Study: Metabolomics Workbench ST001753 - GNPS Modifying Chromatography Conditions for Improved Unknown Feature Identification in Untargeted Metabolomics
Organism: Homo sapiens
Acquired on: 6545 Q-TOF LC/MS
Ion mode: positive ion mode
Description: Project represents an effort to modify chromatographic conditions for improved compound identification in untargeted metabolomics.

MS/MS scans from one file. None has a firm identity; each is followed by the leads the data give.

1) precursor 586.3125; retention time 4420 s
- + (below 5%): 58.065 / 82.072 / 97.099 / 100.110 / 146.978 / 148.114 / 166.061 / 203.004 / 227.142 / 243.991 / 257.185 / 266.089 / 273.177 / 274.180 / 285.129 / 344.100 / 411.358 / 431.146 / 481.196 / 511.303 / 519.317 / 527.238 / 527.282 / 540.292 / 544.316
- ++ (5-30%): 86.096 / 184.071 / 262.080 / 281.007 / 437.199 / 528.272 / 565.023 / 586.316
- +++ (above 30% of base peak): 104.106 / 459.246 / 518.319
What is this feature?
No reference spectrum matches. No formula scored well. Low-mass fragments fit 104.106 C5H14NO+, 86.096 C5H12N+. Possible markers: 104.106 (choline).

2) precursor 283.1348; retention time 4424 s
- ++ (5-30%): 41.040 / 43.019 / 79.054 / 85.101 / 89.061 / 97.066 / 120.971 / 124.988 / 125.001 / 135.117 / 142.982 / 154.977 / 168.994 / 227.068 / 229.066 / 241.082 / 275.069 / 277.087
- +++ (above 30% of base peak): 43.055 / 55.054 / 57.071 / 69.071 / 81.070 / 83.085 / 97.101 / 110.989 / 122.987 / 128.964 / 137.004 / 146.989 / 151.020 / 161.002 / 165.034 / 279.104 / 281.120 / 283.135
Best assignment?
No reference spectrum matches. No formula scored well. Low-mass fragments fit 135.117 C10H15+, 97.101 C7H13+, 97.066 C6H9O+, 89.061 C4H9O2+, 85.101 C6H13+, 83.085 C6H11+, 81.070 C6H9+, 69.071 C5H9+, 57.071 C4H9+, 55.054 C4H7+, 43.055 C3H7+, 43.019 C2H3O+, 41.040 C3H5+. Possible markers: 89.061 (polyethylene glycol unit).

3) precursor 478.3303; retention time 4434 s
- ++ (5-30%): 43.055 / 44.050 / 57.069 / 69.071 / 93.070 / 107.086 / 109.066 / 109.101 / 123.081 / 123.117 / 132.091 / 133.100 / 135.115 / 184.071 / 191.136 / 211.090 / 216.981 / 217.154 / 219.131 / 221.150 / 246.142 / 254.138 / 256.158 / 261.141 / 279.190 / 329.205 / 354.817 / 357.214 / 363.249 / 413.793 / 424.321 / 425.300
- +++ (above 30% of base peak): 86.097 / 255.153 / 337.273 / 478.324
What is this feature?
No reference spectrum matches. No formula scored well. Low-mass fragments fit 123.117 C9H15+, 123.081 C8H11O+, 109.101 C8H13+, 107.086 C8H11+, 93.070 C7H9+, 86.097 C5H12N+, 69.071 C5H9+, 57.069 C4H9+, 44.050 C2H6N+, 43.055 C3H7+.

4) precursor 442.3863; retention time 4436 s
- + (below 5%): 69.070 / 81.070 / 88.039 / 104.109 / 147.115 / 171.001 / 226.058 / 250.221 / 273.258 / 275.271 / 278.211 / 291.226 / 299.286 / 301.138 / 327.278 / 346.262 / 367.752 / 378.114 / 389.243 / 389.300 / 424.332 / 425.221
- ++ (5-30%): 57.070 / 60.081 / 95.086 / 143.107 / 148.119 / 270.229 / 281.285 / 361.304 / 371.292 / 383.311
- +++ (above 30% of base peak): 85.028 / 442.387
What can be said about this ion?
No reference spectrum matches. Formula candidates: C26H52NO4+, score 0.16. Neutral losses: C3H9N to 383.311. Low-mass fragments fit 95.086 C7H11+, 85.028 C4H5O2+, 60.081 C3H10N+, 57.070 C4H9+. Possible markers: 85.028 (the acylcarnitine marker).

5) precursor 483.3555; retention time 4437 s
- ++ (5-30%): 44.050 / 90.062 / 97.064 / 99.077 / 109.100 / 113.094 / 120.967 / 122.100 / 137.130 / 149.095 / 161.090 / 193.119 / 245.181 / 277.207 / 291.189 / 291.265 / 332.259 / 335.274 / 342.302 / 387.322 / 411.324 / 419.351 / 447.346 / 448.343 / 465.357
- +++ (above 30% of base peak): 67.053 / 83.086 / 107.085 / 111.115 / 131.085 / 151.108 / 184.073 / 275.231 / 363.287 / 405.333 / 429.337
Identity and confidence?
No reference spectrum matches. No formula scored well. Low-mass fragments fit 83.086 C6H11+, 44.050 C2H6N+.

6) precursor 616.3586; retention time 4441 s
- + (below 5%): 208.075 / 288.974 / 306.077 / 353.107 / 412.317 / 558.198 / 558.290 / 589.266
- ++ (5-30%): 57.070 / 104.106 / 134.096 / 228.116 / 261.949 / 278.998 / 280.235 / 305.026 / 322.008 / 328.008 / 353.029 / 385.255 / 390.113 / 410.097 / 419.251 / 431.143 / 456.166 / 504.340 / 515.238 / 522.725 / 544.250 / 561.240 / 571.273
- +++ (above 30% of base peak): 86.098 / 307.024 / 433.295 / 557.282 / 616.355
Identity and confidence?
Tentatively the lipid PC 21:1;O (C29H56NO9P, [M+Na]+).
Peak assignments: 57.070 C4H9+ | 104.106 C5H14NO+ | 134.096 C9H12N+ | 385.255 C19H38NaO6+ | 419.251 C19H41NaO6P+ | 431.143 C17H29NaO9P+ | 504.340 C24H52NNaO6P+ | 515.238 C23H41NaO9P+ | 557.282 C26H47NaO9P+ (loss of C3H9N) | 616.355 C29H56NNaO9P+ precursor

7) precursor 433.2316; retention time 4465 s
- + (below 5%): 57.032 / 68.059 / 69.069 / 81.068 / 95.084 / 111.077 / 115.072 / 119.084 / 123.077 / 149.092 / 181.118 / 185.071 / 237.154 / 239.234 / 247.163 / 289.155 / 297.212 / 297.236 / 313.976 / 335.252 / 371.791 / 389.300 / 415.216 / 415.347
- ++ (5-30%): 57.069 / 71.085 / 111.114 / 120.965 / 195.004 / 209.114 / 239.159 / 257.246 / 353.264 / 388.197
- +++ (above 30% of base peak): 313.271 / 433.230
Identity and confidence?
Composition C19H39NaO7P+; not identified further.

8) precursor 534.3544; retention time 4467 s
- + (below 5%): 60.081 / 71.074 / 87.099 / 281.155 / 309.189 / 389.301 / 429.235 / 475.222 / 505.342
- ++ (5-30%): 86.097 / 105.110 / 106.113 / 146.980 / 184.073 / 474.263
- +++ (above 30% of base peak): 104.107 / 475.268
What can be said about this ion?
Likely the lipid LPC 19:2 (C27H52NO7P, [M+H]+).
Peak assignments: 86.097 C5H12N+ | 104.107 C5H14NO+ | 184.073 C5H15NO4P+

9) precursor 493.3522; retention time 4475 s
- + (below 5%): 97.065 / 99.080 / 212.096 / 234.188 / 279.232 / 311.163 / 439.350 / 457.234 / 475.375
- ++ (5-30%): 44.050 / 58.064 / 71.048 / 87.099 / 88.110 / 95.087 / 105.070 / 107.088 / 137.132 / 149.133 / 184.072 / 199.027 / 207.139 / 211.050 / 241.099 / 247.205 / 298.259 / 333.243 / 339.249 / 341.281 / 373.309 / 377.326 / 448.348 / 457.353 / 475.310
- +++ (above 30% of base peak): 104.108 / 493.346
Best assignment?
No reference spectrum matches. No formula scored well. Low-mass fragments fit 149.133 C11H17+, 137.132 C10H17+, 105.070 C8H9+, 104.108 C5H14NO+, 97.065 C6H9O+, 95.087 C7H11+, 58.064 C3H8N+, 44.050 C2H6N+. Possible markers: 104.108 (choline).

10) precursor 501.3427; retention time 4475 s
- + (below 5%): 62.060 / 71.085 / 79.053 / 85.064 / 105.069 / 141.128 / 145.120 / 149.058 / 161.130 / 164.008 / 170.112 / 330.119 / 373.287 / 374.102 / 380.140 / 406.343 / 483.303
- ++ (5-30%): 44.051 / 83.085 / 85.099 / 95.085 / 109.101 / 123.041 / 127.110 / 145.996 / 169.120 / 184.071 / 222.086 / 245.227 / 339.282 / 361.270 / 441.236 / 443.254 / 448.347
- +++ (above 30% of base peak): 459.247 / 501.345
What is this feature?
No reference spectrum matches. No formula scored well. Low-mass fragments fit 109.101 C8H13+, 95.085 C7H11+, 83.085 C6H11+.

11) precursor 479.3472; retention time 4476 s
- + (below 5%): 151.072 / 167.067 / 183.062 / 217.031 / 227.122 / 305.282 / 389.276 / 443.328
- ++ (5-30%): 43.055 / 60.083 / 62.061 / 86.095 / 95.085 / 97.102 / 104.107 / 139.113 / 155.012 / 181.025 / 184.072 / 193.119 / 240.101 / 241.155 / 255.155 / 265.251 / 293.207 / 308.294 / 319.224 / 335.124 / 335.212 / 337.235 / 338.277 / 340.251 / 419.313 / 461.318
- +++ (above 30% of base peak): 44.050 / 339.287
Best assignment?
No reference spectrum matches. Formula candidates: C27H47N2O5+, score 0.43. Low-mass fragments fit 104.107 C5H14NO+, 97.102 C7H13+, 62.061 C2H8NO+, 44.050 C2H6N+.

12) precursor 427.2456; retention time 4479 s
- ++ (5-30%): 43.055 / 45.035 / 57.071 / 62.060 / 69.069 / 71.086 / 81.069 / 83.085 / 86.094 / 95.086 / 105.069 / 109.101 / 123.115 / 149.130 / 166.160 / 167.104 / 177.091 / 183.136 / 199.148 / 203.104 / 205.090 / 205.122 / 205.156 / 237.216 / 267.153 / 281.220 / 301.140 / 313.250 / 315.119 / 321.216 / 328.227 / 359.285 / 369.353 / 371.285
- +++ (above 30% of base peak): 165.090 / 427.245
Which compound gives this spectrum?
Tentative composition C24H36NaO5+.
Peak assignments: 43.055 C3H7+ | 45.035 C2H5O+ | 57.071 C4H9+ | 69.069 C5H9+ | 71.086 C5H11+ | 81.069 C6H9+ | 83.085 C6H11+ | 95.086 C7H11+ | 105.069 C8H9+ | 109.101 C8H13+ | 165.090 C10H13O2+ | 167.104 C8H16NaO2+ | 177.091 C11H13O2+ | 183.136 C9H20NaO2+ | 199.148 C15H19+ | 203.104 C11H16NaO2+ | 205.122 C13H17O2+ | 205.156 C12H22NaO+ | 301.140 C16H22NaO4+ | 315.119 C16H20NaO5+ | 321.216 C21H30NaO+ | 427.245 C24H36NaO5+ precursor

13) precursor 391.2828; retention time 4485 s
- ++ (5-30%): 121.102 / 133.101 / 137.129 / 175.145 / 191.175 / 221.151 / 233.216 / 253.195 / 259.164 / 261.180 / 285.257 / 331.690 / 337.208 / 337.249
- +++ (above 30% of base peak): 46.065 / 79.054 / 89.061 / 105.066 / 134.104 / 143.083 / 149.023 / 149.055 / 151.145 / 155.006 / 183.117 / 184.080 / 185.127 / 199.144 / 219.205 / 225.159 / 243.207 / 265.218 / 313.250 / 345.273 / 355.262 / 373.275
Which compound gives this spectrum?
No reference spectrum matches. No formula scored well. Neutral losses: 2 H2O to 355.262, 3 H2O to 337.249. Low-mass fragments fit 133.101 C10H13+, 121.102 C9H13+, 89.061 C4H9O2+, 79.054 C6H7+, 46.065 C2H8N+. Possible markers: 89.061 (polyethylene glycol unit).

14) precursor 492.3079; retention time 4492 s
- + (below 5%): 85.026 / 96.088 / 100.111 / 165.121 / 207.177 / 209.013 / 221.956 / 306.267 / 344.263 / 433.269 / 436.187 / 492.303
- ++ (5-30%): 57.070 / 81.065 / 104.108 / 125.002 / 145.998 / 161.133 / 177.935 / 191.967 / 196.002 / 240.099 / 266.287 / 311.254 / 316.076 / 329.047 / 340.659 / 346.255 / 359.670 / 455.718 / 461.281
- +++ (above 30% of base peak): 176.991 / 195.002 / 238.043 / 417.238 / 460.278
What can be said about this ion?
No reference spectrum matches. No formula scored well. Neutral losses: CH4O to 460.278. Low-mass fragments fit 161.133 C12H17+, 57.070 C4H9+.

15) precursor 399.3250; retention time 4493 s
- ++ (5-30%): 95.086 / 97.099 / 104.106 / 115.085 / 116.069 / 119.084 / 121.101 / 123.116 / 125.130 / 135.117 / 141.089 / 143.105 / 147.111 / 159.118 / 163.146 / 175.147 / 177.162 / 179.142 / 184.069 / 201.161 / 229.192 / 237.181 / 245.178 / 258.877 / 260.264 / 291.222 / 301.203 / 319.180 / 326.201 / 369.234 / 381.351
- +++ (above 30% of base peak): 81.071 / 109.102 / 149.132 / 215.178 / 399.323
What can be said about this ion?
Tentative composition C27H43O2+.

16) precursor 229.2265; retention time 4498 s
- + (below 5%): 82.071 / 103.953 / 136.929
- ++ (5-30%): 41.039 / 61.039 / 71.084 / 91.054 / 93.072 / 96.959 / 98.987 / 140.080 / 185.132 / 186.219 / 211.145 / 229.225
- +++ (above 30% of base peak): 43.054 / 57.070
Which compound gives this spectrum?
Tentative composition C13H29N2O+. This spectrum alone may not be enough to confirm it.
Peak assignments: 41.039 C3H5+ | 43.054 C3H7+ | 57.070 C4H9+ | 91.054 C7H7+ | 229.225 C13H29N2O+ precursor
Chance of each structure for C13H28N2O [M+H]+: dodecylurea, CCCCCCCCCCCCNC(N)=O (45%) | not listed (55%)
